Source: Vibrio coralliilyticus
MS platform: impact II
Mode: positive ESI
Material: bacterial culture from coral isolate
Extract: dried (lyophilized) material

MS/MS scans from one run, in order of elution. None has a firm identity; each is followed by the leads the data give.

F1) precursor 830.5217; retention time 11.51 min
above 50% of base peak | 112.076 [C6H10NO+], 830.522 [C39H72N7O12+ precursor]
20-50% | 131.081 [C5H11N2O2+], 191.103, 278.135, 341.280 [C19H37N2O3+], 355.296 [C20H39N2O3+]
5-20% | 70.065 [C4H8N+], 86.060 [C4H8NO+], 113.073, 114.055 [C5H8NO2+], 115.086 [C5H11N2O+], 127.086 [C6H11N2O+], 128.071 [C6H10NO2+], 145.097 [C6H13N2O2+], 173.093, 175.108 [C7H15N2O3+], 216.134 [C9H18N3O3+], 232.130, 244.129, 260.125, 262.140, 339.301 [C20H39N2O2+], 356.299, 381.312 [C22H41N2O3+], 382.316, 434.225, 450.219
below 5% | 129.102 [C6H13N2O+], 157.097 [C7H13N2O2+], 242.247 [C15H32NO+], 279.138, 416.213, 432.210, 435.225, 553.394
What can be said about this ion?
Tentative composition C39H72N7O12+.

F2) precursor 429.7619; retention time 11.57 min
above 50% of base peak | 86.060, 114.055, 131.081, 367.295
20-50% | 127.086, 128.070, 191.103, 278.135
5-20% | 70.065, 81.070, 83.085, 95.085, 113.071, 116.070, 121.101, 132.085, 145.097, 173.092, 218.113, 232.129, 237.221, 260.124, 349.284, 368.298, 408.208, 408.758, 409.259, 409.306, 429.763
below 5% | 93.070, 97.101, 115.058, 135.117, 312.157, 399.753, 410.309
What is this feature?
Small ions: 173.092 C7H13N2O3+, 131.081 C5H11N2O2+, 121.101 C9H13+, 116.070 C5H10NO2+, 114.055 C5H8NO2+, 113.071 C5H9N2O+, 95.085 C7H11+, 86.060 C4H8NO+, 83.085 C6H11+, 81.070 C6H9+, 70.065 C4H8N+.

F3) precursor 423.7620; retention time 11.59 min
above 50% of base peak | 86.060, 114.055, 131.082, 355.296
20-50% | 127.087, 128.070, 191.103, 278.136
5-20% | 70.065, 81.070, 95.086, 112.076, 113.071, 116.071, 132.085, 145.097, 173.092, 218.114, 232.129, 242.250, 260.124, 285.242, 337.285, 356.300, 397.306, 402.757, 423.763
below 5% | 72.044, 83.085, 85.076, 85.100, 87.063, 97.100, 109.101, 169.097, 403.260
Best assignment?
Small ions: 116.071 C5H10NO2+, 114.055 C5H8NO2+, 113.071 C5H9N2O+, 112.076 C6H10NO+, 95.086 C7H11+, 86.060 C4H8NO+, 81.070 C6H9+, 70.065 C4H8N+.

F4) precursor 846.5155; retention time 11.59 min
above 50% of base peak | 355.296 [C20H39N2O3+], 846.518 [C39H72N7O13+ precursor]
20-50% | 86.060 [C4H8NO+], 128.071 [C6H10NO2+], 131.081 [C5H11N2O2+], 191.103 [C7H15N2O4+], 260.124, 278.135, 450.220
5-20% | 113.071 [C5H9N2O+], 114.055 [C5H8NO2+], 127.087 [C6H11N2O+], 145.097 [C6H13N2O2+], 173.092 [C7H13N2O3+], 232.129, 279.138, 337.286 [C20H37N2O2+], 356.299, 397.306, 432.210, 451.224
below 5% | 218.114, 242.114, 242.248 [C15H32NO+], 261.127, 345.177, 569.391
Annotation?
Ion C39H72N7O13+, likely [M+H]+ of C39H71N7O13; structure open. Class: Carboxylic acids and derivatives.
Possible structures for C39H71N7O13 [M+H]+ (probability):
- CCCCCCCCCCCCCCC(=O)NC(CCCN(O)C(C)=O)C(=O)NC(CCCN(O)C(C)=O)C(=O)NC(CO)C(=O)NC(CCCN(O)C(C)=O)C(=O)O (in silico): 0.11
- CC(=O)N(O)CCCC(NC(=O)C(CO)NC(=O)C(CCCN(O)C(C)=O)NC(=O)C(CCCN(O)C(C)=O)NC(=O)CCCCCCCCCCCC(C)C)C(=O)O (in silico): 0.06
- CCC(C)CCCCCCCCCCC(=O)NC(CCCN(O)C(C)=O)C(=O)NC(CCCN(O)C(C)=O)C(=O)NC(CO)C(=O)NC(CCCN(O)C(C)=O)C(=O)O (in silico): 0.03
- not listed: 0.80

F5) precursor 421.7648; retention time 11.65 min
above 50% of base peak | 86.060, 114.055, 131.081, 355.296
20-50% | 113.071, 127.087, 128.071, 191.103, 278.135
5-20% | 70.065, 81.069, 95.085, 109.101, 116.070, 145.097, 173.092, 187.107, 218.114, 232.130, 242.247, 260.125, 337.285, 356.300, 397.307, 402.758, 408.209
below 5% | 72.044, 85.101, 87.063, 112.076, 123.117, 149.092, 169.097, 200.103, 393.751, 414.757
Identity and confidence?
Small ions: 145.097 C6H13N2O2+, 131.081 C5H11N2O2+, 116.070 C5H10NO2+, 114.055 C5H8NO2+, 113.071 C5H9N2O+, 109.101 C8H13+, 95.085 C7H11+, 86.060 C4H8NO+, 81.069 C6H9+, 70.065 C4H8N+.

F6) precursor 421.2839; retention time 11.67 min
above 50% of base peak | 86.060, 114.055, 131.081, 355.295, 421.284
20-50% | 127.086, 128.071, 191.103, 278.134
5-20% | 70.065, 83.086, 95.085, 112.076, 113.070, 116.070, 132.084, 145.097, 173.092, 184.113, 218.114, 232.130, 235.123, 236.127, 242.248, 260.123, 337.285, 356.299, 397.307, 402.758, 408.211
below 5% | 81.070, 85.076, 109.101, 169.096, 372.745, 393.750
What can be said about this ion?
Small ions: 145.097 C6H13N2O2+, 131.081 C5H11N2O2+, 116.070 C5H10NO2+, 114.055 C5H8NO2+, 95.085 C7H11+, 86.060 C4H8NO+, 83.086 C6H11+, 70.065 C4H8N+.

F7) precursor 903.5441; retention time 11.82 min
above 50% of base peak | 311.258 [C19H35O3+], 452.276
20-50% | 453.279
5-20% | 312.261, 903.544 [C42H85N2O14P2+ precursor]
below 5% | 216.063, 280.264 [C18H34NO+], 434.267
Which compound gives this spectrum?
Tentative composition C42H85N2O14P2+.

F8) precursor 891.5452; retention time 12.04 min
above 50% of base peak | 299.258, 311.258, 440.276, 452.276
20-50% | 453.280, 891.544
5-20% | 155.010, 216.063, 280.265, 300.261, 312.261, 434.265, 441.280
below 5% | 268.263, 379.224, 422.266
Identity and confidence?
Tentative composition C41H76N7O14+. The selected precursor is its M+1 isotope peak.

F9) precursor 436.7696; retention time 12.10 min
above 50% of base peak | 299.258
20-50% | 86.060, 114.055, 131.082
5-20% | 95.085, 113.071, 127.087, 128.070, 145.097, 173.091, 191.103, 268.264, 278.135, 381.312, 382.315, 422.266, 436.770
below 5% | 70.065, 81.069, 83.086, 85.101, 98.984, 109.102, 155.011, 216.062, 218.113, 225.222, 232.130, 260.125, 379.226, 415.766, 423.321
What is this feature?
Small ions: 145.097 C6H13N2O2+, 127.087 C6H11N2O+, 114.055 C5H8NO2+, 113.071 C5H9N2O+, 95.085 C7H11+, 86.060 C4H8NO+.

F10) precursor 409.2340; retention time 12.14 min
above 50% of base peak | 98.984 [H4O4P+], 155.010 [C3H8O5P+], 237.221 [C16H29O+], 311.258 [C19H35O3+ (loss of H3PO4)]
20-50% | 391.225 [C19H36O6P+ (loss of H2O)]
5-20% | 81.070 [C6H9+], 83.085 [C6H11+], 93.069 [C7H9+], 95.085 [C7H11+], 97.101 [C7H13+], 107.087, 109.101 [C8H13+], 121.101 [C9H13+], 123.116 [C9H15+], 135.117 [C10H15+], 149.132 [C11H17+], 173.021 [C3H10O6P+], 219.211 [C16H27+], 238.225, 312.262, 392.228
below 5% | 86.059
What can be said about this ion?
Tentatively the lipid LPA 16:1 (C19H37O7P, [M+H]+).

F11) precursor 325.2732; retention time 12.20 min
above 50% of base peak | 325.273 [C20H37O3+ precursor]
20-50% | 307.227
5-20% | 69.070 [C5H9+], 79.055 [C6H7+], 81.070 [C6H9+], 83.085 [C6H11+], 95.084, 97.101 [C7H13+], 107.084, 109.101 [C8H13+], 121.101 [C9H13+], 165.127 [C11H17O+], 261.222 [C18H29O+ (loss of C2H8O2)], 289.214
Which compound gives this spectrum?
Tentative composition C20H37O3+.

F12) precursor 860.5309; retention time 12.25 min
above 50% of base peak | 369.311 [C21H41N2O3+], 860.532 [C40H74N7O13+ precursor]
20-50% | 86.060 [C4H8NO+], 128.070 [C6H10NO2+], 131.081 [C5H11N2O2+], 145.097 [C6H13N2O2+], 191.103 [C7H15N2O4+], 260.124, 278.135, 450.219
5-20% | 113.071 [C5H9N2O+], 114.054 [C5H8NO2+], 127.087 [C6H11N2O+], 173.092 [C7H13N2O3+], 232.130, 279.138, 351.300 [C21H39N2O2+], 370.315, 411.322, 432.209, 451.223, 858.514
below 5% | 132.084, 218.113 [C8H16N3O4+], 242.113 [C10H16N3O4+], 256.264 [C16H34NO+], 261.126, 313.274 [C19H37O3+], 325.274, 345.178, 367.295 [C21H39N2O3+], 433.213, 583.407, 670.435
Best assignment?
Ion C40H74N7O13+, likely [M+H]+ of C40H73N7O13; structure open.
Possible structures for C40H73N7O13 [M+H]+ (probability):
- CCCCCCCCCCCCCCCC(=O)NC(CCCN(O)C(C)=O)C(=O)NC(CCCN(O)C(C)=O)C(=O)NC(CO)C(=O)NC(CCCN(O)C(C)=O)C(=O)O (in silico): 0.20
- not listed: 0.80

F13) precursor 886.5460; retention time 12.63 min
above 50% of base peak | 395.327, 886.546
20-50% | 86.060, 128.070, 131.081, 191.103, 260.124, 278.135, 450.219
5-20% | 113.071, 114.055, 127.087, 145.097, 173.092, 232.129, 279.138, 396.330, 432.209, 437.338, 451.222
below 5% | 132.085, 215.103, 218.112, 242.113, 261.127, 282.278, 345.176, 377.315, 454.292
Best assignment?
Small ions: 145.097 C6H13N2O2+, 131.081 C5H11N2O2+, 114.055 C5H8NO2+, 113.071 C5H9N2O+, 86.060 C4H8NO+.

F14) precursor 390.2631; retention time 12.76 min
above 50% of base peak | 136.076 [C8H10NO+], 182.081 [C9H12NO3+]
20-50% | 165.054 [C9H9O3+]
5-20% | 119.050 [C8H7O+], 123.044 [C7H7O2+], 137.080, 147.044 [C9H7O2+], 183.084, 390.263 [C23H36NO4+ precursor]
below 5% | 91.054 [C7H7+], 209.190 [C14H25O+]
What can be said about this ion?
Tentatively the lipid FA 14:1 amide of tyrosine (C23H35NO4, [M+H]+).

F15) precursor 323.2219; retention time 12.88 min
above 50% of base peak | 221.154 [C14H21O2+]
20-50% | 220.170
5-20% | 95.049 [C6H7O+], 137.060 [C8H9O2+], 222.158
below 5% | 94.065
Identity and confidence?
Tentative composition C19H31O4+.

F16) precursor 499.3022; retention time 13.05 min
above 50% of base peak | 327.289 [C20H39O3+]
5-20% | 85.101 [C6H13+], 95.085 [C7H11+], 98.984 [H4O4P+], 155.010 [C3H8O5P+], 328.293
below 5% | 71.085, 173.021, 247.057, 463.282 [C23H44O7P+ (loss of 2 H2O)]
Annotation?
Tentatively the lipid LPG 17:0 (C23H47O9P, [M+H]+).
